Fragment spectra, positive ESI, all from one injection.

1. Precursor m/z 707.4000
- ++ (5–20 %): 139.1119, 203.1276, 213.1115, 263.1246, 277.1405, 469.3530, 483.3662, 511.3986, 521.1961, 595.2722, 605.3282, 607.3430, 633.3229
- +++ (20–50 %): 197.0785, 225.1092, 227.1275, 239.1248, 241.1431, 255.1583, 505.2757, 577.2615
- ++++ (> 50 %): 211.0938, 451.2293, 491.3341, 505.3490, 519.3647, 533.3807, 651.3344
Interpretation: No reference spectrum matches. No formula scored well. By mass alone: 139.1119 C9H15O+. Eluted at 460 s.

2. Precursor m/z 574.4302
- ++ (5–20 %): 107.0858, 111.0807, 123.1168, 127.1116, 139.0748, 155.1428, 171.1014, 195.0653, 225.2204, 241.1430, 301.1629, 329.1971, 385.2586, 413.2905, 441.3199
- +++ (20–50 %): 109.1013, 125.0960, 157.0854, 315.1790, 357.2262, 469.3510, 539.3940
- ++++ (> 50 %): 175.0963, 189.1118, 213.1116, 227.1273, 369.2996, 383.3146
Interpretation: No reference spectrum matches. No formula scored well. By mass alone: 171.1014 C9H15O3+, 125.0960 C8H13O+, 109.1013 C8H13+. Eluted at 461 s.

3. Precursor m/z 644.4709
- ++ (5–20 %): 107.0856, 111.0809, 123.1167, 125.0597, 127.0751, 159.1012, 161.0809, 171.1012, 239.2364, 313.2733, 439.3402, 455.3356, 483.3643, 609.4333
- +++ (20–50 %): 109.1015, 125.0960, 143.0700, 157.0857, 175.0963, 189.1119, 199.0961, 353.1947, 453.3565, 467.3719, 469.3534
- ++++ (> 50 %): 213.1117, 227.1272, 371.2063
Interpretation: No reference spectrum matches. No formula scored well. By mass alone: 143.0700 C7H11O3+, 125.0960 C8H13O+, 109.1015 C8H13+. Eluted at 461 s.

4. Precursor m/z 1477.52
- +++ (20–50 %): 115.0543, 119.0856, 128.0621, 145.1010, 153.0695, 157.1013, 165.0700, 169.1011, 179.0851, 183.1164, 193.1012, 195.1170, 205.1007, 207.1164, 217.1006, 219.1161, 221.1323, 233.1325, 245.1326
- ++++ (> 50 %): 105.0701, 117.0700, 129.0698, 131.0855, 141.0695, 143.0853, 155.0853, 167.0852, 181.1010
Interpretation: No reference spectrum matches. No formula scored well. By mass alone: 155.0853 C12H11+, 129.0698 C10H9+, 117.0700 C9H9+. Eluted at 461 s.

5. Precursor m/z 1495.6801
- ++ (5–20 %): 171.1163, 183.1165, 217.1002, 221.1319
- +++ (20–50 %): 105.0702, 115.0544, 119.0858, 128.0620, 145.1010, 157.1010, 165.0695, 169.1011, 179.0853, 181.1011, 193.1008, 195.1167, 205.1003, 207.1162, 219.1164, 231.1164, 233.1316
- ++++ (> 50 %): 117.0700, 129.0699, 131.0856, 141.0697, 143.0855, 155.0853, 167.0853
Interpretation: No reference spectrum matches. No formula scored well. By mass alone: 141.0697 C11H9+, 129.0699 C10H9+, 117.0700 C9H9+. Eluted at 461 s.

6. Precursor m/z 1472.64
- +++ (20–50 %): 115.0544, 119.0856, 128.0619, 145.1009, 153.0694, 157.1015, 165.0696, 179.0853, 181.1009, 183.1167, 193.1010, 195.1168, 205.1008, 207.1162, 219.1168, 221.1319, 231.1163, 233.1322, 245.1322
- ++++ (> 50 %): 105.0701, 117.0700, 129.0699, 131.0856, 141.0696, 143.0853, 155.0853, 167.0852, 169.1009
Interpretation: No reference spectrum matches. No formula scored well. By mass alone: 155.0853 C12H11+, 129.0699 C10H9+, 117.0700 C9H9+. Eluted at 461 s.

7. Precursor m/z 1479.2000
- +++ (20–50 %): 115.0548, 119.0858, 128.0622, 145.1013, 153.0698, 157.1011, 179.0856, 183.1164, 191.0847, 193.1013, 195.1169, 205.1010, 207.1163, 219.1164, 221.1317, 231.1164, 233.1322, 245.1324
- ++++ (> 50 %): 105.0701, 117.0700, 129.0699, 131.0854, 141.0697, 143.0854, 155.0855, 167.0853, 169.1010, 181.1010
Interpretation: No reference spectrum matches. No formula scored well. By mass alone: 143.0854 C11H11+, 129.0699 C10H9+, 117.0700 C9H9+. Eluted at 461 s.

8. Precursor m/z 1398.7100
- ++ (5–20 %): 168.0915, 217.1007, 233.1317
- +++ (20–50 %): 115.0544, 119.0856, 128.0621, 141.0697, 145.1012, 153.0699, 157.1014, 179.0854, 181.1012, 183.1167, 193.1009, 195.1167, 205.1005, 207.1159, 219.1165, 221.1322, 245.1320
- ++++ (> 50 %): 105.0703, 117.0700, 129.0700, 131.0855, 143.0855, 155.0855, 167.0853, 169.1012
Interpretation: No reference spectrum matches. No formula scored well. By mass alone: 155.0855 C12H11+, 129.0700 C10H9+, 117.0700 C9H9+. Eluted at 461 s.

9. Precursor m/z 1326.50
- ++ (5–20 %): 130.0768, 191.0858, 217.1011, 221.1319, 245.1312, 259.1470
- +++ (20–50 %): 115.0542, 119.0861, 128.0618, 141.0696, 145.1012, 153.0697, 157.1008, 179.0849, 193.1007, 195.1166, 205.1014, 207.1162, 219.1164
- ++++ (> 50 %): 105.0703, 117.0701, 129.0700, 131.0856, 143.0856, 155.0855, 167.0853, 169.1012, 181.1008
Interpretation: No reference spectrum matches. No formula scored well. By mass alone: 143.0856 C11H11+, 129.0700 C10H9+, 117.0701 C9H9+. Eluted at 462 s.

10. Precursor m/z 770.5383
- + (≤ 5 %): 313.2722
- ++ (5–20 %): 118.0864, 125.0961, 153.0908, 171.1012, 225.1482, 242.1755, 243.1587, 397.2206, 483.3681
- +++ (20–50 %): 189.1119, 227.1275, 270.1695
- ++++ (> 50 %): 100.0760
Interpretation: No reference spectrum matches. No formula scored well. By mass alone: 125.0961 C8H13O+, 118.0864 C5H12NO2+, 100.0760 C5H10NO+. Eluted at 462 s.

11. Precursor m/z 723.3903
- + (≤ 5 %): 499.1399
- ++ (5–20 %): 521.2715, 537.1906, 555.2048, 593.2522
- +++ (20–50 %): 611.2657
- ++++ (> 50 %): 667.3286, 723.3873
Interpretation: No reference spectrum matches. No formula scored well. Eluted at 463 s.

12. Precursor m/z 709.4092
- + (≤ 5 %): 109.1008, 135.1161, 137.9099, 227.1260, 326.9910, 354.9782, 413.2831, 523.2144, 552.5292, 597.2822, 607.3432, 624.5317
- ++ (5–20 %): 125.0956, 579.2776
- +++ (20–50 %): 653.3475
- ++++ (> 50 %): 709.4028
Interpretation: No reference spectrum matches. No formula scored well. By mass alone: 135.1161 C10H15+, 109.1008 C8H13+. Eluted at 463 s.

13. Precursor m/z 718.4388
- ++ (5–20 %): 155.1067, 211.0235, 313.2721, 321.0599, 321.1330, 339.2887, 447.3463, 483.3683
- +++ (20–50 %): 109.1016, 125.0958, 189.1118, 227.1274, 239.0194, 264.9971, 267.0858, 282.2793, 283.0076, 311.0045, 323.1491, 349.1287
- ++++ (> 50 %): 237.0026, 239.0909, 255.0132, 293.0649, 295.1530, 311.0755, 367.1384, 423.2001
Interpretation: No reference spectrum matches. No formula scored well. By mass alone: 155.1067 C9H15O2+, 125.0958 C8H13O+, 109.1016 C8H13+. Eluted at 464 s.

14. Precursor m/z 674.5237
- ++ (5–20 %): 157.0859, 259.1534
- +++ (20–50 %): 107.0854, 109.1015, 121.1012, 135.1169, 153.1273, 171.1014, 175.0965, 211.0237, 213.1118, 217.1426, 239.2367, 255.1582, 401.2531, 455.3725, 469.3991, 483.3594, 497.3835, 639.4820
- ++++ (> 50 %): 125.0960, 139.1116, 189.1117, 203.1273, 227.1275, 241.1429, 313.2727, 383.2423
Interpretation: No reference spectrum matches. No formula scored well. By mass alone: 139.1116 C9H15O+, 125.0960 C8H13O+, 121.1012 C9H13+. Eluted at 464 s.

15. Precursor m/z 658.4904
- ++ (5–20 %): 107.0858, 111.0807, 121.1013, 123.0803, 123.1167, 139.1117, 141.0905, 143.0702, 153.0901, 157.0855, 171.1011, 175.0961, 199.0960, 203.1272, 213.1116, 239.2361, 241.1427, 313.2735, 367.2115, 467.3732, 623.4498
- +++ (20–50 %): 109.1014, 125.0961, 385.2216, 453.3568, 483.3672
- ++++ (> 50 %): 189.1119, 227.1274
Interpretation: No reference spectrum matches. No formula scored well. By mass alone: 125.0961 C8H13O+, 123.1167 C9H15+, 109.1014 C8H13+. Eluted at 464 s.

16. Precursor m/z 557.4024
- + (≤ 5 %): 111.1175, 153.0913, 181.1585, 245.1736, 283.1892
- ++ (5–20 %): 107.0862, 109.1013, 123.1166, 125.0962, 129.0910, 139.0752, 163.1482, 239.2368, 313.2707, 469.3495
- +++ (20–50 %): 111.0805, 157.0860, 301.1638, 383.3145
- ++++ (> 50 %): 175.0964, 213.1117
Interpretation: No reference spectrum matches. No formula scored well. By mass alone: 157.0860 C8H13O3+, 111.0805 C7H11O+, 109.1013 C8H13+. Eluted at 464 s.

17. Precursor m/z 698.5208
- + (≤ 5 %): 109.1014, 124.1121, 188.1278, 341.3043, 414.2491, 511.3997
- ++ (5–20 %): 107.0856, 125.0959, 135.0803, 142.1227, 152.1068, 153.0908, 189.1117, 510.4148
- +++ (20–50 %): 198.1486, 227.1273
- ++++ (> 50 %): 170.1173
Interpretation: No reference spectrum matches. No formula scored well. By mass alone: 170.1173 C9H16NO2+, 125.0959 C8H13O+, 107.0856 C8H11+. Eluted at 465 s.

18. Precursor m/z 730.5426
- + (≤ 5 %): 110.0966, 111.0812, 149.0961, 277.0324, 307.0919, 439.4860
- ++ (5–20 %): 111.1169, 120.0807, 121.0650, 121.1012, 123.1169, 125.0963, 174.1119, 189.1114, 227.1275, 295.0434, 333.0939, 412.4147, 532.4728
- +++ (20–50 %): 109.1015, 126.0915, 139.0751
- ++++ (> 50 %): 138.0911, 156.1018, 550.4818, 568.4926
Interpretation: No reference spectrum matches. No formula scored well. By mass alone: 156.1018 C8H14NO2+, 138.0911 C8H12NO+, 126.0915 C7H12NO+. Eluted at 465 s.

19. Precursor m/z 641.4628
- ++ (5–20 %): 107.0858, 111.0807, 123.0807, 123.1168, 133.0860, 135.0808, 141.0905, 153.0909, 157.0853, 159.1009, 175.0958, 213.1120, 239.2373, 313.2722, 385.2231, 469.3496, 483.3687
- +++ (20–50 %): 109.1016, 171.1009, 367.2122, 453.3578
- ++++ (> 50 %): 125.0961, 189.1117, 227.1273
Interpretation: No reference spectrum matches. No formula scored well. By mass alone: 135.0808 C9H11O+, 125.0961 C8H13O+, 109.1016 C8H13+. Eluted at 465 s.

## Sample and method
The study covers: Homo sapiens, Felis catus
Acquired on: qExactive
Study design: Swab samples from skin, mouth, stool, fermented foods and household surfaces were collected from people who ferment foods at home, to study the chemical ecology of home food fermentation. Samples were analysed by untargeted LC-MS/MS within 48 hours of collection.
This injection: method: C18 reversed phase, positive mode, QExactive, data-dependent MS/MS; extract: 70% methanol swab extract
Dataset: Fermentation Festival Samples GNPS
Keywords: Fermentation
